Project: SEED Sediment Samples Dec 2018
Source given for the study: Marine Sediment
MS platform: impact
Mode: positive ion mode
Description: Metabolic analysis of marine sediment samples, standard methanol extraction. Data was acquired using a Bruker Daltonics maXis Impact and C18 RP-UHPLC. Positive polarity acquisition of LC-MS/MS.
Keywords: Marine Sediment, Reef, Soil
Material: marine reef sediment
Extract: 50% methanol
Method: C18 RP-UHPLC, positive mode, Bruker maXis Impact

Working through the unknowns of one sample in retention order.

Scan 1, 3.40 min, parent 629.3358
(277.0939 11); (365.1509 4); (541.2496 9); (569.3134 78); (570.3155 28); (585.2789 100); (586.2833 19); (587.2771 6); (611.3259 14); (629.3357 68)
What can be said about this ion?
Losses from the precursor: H2O to 611.3259, C2H4O2 to 569.3134. No formula scored well. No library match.

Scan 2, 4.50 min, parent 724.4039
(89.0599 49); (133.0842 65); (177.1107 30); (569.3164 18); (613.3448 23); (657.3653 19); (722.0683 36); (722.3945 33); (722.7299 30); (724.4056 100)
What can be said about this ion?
Low-mass fragments fit 89.0599 C4H9O2+. No formula scored well. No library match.

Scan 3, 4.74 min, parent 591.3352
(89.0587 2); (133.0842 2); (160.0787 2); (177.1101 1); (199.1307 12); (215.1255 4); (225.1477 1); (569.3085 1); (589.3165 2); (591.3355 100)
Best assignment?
No formula scored well. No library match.

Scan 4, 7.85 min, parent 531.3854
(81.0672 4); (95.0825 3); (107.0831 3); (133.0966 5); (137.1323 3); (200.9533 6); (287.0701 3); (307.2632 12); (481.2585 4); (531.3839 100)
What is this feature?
Low-mass fragments fit 137.1323 C10H17+, 133.0966 C5H13N2O2+. No formula scored well. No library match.

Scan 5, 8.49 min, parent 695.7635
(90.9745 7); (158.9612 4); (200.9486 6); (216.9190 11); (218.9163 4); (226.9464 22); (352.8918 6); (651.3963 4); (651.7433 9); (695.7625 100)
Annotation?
Reads as inorganic or metal-containing ion.

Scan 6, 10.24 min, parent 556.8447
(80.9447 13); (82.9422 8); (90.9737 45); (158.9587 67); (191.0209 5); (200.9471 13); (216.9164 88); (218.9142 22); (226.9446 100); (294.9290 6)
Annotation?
Reads as inorganic or metal-containing ion.

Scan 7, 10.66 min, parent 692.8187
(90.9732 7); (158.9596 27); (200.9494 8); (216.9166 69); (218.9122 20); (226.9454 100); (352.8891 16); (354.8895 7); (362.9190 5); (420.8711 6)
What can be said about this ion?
Reads as inorganic or metal-containing ion.

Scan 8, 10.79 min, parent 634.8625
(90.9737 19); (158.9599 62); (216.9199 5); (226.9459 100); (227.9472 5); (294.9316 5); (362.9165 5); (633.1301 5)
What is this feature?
Reads as inorganic or metal-containing ion.

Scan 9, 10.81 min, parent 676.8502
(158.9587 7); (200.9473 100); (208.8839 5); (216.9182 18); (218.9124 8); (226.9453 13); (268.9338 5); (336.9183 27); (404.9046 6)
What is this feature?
Reads as inorganic or metal-containing ion.

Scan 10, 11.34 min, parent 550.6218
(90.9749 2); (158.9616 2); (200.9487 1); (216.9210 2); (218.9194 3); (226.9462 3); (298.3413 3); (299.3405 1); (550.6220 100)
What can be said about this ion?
Reads as inorganic or metal-containing ion.
